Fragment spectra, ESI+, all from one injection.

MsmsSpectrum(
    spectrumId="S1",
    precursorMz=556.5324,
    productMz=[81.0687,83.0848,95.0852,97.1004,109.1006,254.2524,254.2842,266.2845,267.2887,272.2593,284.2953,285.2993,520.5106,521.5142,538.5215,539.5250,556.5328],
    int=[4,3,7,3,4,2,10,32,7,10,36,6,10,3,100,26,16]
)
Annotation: Probably Cer 34:0;O3, C34H69NO4, as [M+H]+. Confidence 0.86. RT = 8.9 min.
Fragment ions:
- 95.0852 C7H11+
- 254.2842 C17H36N+
- 266.2845 C18H36N+
- 272.2593 C16H34NO2+
- 284.2953 C18H38NO+
- 520.5106 C34H66NO2+ (2 H2O lost)
- 538.5215 C34H68NO3+ (H2O lost)
- 556.5328 precursor

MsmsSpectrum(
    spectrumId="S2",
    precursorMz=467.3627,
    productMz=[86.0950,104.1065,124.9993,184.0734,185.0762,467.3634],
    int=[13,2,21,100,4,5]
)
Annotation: A weak lead: LSM 18:0;O2, C23H51N2O5P, [M+H]+. Confidence 0.56. RT = 4.1 min.
Fragment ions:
- 86.0950 C5H12N+
- 184.0734 C5H15NO4P+
- 467.3634 precursor

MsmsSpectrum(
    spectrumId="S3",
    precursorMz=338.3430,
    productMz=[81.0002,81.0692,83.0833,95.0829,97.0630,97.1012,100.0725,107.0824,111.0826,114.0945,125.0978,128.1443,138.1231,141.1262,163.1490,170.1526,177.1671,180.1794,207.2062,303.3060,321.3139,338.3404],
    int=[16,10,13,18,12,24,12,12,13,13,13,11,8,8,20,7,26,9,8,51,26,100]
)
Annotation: Probably FA 22:1 amide, C22H43NO, as [M+H]+. RT = 7.4 min

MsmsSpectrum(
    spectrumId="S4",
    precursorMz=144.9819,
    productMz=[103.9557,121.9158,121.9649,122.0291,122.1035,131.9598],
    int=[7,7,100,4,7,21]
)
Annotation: Reads as inorganic or metal-containing ion. Confidence 0.80. RT = 8.8 min

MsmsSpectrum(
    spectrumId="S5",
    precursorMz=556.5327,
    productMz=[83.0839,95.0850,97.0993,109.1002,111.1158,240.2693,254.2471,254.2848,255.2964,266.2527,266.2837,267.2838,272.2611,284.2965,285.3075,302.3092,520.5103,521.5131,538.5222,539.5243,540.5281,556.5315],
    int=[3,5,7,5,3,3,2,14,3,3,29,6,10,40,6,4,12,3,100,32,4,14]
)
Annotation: Probably Cer 34:0;O3, C34H69NO4, as [M+H]+. Confidence 0.85. RT = 8.6 min.
Fragment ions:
- 95.0850 C7H11+
- 109.1002 C8H13+
- 254.2848 C17H36N+
- 266.2837 C18H36N+
- 272.2611 C16H34NO2+
- 284.2965 C18H38NO+
- 520.5103 C34H66NO2+ (2 H2O lost)
- 538.5222 C34H68NO3+ (H2O lost)
- 556.5315 precursor

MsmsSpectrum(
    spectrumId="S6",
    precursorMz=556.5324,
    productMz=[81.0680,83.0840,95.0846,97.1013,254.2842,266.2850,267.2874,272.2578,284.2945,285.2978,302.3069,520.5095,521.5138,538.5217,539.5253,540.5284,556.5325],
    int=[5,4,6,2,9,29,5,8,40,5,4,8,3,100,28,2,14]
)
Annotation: Probably Cer 34:0;O3, C34H69NO4, as [M+H]+. Confidence 0.86. RT = 8.9 min.
Fragment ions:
- 95.0846 C7H11+
- 254.2842 C17H36N+
- 266.2850 C18H36N+
- 272.2578 C16H34NO2+
- 284.2945 C18H38NO+
- 520.5095 C34H66NO2+ (2 H2O lost)
- 538.5217 C34H68NO3+ (H2O lost)
- 556.5325 precursor

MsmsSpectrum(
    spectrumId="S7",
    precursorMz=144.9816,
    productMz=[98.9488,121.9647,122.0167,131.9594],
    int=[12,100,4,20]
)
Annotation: Tentative composition C2H7ClO3P+. This scan alone may not settle the call. Much of the strong signal is not assigned to this ion. RT = 8.4 min

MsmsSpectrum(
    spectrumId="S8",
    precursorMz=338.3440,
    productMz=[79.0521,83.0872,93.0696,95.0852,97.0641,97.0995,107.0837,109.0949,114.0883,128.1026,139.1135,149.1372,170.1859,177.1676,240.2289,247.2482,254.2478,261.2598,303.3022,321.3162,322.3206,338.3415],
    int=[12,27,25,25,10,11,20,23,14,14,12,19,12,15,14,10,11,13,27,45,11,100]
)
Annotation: A weak lead: FA 22:1 amide, C22H43NO, [M+H]+. RT = 7.4 min

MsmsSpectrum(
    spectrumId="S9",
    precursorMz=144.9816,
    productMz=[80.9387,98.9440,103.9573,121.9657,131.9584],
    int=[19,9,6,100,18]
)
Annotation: Reads as inorganic or metal-containing ion. Confidence 0.80. RT = 8.8 min

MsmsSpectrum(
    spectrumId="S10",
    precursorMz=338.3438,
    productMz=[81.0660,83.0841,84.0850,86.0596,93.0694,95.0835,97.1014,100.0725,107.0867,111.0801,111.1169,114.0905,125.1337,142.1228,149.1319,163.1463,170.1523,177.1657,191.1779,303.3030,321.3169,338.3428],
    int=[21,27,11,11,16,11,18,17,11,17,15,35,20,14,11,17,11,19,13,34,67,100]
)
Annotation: Probably FA 22:1 amide, C22H43NO, as [M+H]+. Confidence 0.84. RT = 7.4 min.
Fragment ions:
- 86.0596 C4H8NO+
- 93.0694 C7H9+
- 97.1014 C7H13+
- 107.0867 C8H11+
- 111.0801 C7H11O+
- 111.1169 C8H15+
- 114.0905 C6H12NO+
- 125.1337 C9H17+
- 142.1228 C8H16NO+ (C14H28 lost)
- 149.1319 C11H17+ (C11H27NO lost)
- 177.1657 C13H21+ (C9H23NO lost)
- 303.3030 C22H39+ (H2O + NH3 lost)
- 321.3169 C22H41O+ (NH3 lost)
- 338.3428 precursor

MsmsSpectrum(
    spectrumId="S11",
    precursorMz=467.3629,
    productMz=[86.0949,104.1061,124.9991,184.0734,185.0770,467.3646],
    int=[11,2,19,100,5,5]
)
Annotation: A weak lead: LSM 18:0;O2, C23H51N2O5P, [M+H]+. Confidence 0.56. RT = 4.1 min.
Fragment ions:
- 184.0734 C5H15NO4P+
- 467.3646 precursor

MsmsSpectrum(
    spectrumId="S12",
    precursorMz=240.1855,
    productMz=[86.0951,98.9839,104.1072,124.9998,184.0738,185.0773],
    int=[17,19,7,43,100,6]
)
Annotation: Small ions: 104.1072 C5H14NO+. RT = 4.1 min

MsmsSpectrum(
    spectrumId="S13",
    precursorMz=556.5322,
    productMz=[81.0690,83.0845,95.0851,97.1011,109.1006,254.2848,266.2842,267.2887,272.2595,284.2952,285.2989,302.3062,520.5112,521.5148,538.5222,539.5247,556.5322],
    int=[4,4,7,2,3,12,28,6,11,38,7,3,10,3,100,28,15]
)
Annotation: Probably Cer 34:0;O3, C34H69NO4, as [M+H]+. Confidence 0.86. RT = 8.9 min.
Fragment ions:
- 83.0845 C6H11+
- 95.0851 C7H11+
- 254.2848 C17H36N+
- 266.2842 C18H36N+
- 272.2595 C16H34NO2+
- 284.2952 C18H38NO+
- 520.5112 C34H66NO2+ (2 H2O lost)
- 538.5222 C34H68NO3+ (H2O lost)
- 556.5322 precursor

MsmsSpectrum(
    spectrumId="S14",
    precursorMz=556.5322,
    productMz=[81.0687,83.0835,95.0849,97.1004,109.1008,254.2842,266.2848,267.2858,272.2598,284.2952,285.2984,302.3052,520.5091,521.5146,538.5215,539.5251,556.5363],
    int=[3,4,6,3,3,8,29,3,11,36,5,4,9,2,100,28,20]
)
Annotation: Probably Cer 34:0;O3, C34H69NO4, as [M+H]+. Confidence 0.86. RT = 8.6 min.
Fragment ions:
- 95.0849 C7H11+
- 254.2842 C17H36N+
- 266.2848 C18H36N+
- 272.2598 C16H34NO2+
- 284.2952 C18H38NO+
- 520.5091 C34H66NO2+ (2 H2O lost)
- 538.5215 C34H68NO3+ (H2O lost)
- 556.5363 precursor

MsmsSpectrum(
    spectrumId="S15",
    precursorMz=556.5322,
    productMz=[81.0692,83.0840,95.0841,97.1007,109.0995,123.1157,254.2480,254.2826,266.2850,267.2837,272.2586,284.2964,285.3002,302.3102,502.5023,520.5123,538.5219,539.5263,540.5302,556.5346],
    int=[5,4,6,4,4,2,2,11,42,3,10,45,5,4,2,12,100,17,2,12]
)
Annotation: Probably Cer 34:0;O3, C34H69NO4, as [M+H]+. Confidence 0.86. RT = 8.7 min.
Fragment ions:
- 81.0692 C6H9+
- 97.1007 C7H13+
- 254.2826 C17H36N+
- 266.2850 C18H36N+
- 272.2586 C16H34NO2+
- 284.2964 C18H38NO+
- 520.5123 C34H66NO2+ (2 H2O lost)
- 538.5219 C34H68NO3+ (H2O lost)
- 556.5346 precursor

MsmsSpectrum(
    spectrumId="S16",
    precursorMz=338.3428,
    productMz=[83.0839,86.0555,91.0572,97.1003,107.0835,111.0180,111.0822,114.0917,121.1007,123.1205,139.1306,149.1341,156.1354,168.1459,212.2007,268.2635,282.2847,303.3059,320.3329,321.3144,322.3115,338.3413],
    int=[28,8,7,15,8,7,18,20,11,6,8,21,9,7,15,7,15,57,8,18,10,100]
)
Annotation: Probably FA 22:1 amide, C22H43NO, as [M+H]+. Confidence 0.76. RT = 7.4 min.
Fragment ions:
- 97.1003 C7H13+
- 114.0917 C6H12NO+
- 121.1007 C9H13+
- 149.1341 C11H17+ (C11H27NO lost)
- 212.2007 C13H26NO+ (C9H18 lost)
- 268.2635 C17H34NO+ (C5H10 lost)
- 303.3059 C22H39+ (H2O + NH3 lost)
- 320.3329 C22H42N+ (H2O lost)
- 321.3144 C22H41O+ (NH3 lost)
- 322.3115 C21H40NO+ (CH4 lost)
- 338.3413 precursor

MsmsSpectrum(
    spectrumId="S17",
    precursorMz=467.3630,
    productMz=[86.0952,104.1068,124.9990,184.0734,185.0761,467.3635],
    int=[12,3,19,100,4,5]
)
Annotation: A weak lead: LSM 18:0;O2, C23H51N2O5P, [M+H]+. Confidence 0.56. RT = 4.0 min.
Fragment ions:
- 86.0952 C5H12N+
- 184.0734 C5H15NO4P+
- 467.3635 precursor

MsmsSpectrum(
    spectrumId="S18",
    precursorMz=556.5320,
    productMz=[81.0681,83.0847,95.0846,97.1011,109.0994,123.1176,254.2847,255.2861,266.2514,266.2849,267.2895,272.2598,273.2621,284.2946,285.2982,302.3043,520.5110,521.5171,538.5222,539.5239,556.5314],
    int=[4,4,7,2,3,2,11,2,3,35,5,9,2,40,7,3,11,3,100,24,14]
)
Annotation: Probably Cer 34:0;O3, C34H69NO4, as [M+H]+. Confidence 0.86. RT = 8.9 min.
Fragment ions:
- 83.0847 C6H11+
- 95.0846 C7H11+
- 254.2847 C17H36N+
- 266.2849 C18H36N+
- 272.2598 C16H34NO2+
- 284.2946 C18H38NO+
- 520.5110 C34H66NO2+ (2 H2O lost)
- 538.5222 C34H68NO3+ (H2O lost)
- 556.5314 precursor

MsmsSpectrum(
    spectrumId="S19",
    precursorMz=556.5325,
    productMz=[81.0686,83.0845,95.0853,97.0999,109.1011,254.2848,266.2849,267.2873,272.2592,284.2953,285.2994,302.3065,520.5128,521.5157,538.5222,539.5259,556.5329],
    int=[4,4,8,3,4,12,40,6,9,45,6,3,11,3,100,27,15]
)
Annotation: Probably Cer 34:0;O3, C34H69NO4, as [M+H]+. Confidence 0.87. RT = 8.7 min.
Fragment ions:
- 95.0853 C7H11+
- 109.1011 C8H13+
- 254.2848 C17H36N+
- 266.2849 C18H36N+
- 272.2592 C16H34NO2+
- 284.2953 C18H38NO+
- 520.5128 C34H66NO2+ (2 H2O lost)
- 538.5222 C34H68NO3+ (H2O lost)
- 556.5329 precursor

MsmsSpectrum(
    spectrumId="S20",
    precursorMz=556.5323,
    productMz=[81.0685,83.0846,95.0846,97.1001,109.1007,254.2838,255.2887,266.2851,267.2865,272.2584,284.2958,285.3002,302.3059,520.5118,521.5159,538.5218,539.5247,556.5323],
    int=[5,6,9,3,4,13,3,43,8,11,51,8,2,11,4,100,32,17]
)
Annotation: Probably Cer 34:0;O3, C34H69NO4, as [M+H]+. Confidence 0.86. RT = 8.7 min.
Fragment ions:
- 81.0685 C6H9+
- 83.0846 C6H11+
- 95.0846 C7H11+
- 254.2838 C17H36N+
- 266.2851 C18H36N+
- 272.2584 C16H34NO2+
- 284.2958 C18H38NO+
- 520.5118 C34H66NO2+ (2 H2O lost)
- 538.5218 C34H68NO3+ (H2O lost)
- 556.5323 precursor

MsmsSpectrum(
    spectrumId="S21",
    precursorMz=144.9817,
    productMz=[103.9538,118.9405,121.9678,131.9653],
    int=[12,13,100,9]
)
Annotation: Reads as inorganic or metal-containing ion. This scan alone may not settle the call. Confidence 0.73. RT = 8.4 min

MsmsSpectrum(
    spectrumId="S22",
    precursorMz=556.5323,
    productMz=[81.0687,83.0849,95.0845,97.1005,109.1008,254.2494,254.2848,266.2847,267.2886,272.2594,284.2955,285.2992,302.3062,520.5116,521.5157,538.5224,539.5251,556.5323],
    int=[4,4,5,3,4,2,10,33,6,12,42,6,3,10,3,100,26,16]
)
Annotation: Probably Cer 34:0;O3, C34H69NO4, as [M+H]+. Confidence 0.87. RT = 8.6 min.
Fragment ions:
- 81.0687 C6H9+
- 83.0849 C6H11+
- 95.0845 C7H11+
- 254.2848 C17H36N+
- 266.2847 C18H36N+
- 272.2594 C16H34NO2+
- 284.2955 C18H38NO+
- 520.5116 C34H66NO2+ (2 H2O lost)
- 538.5224 C34H68NO3+ (H2O lost)
- 556.5323 precursor

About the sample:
MS platform: Maxis II HD
Preparation in this study: Commercial lipid standards diluted in solvent, 5 uL injected, positive ion mode on a Maxis II HD qTOF.
Sample: run type: standard; method: positive mode, Maxis II HD qTOF
Dataset: Lipid standards and lipid mixtures
Keywords: qTOF, Lipids
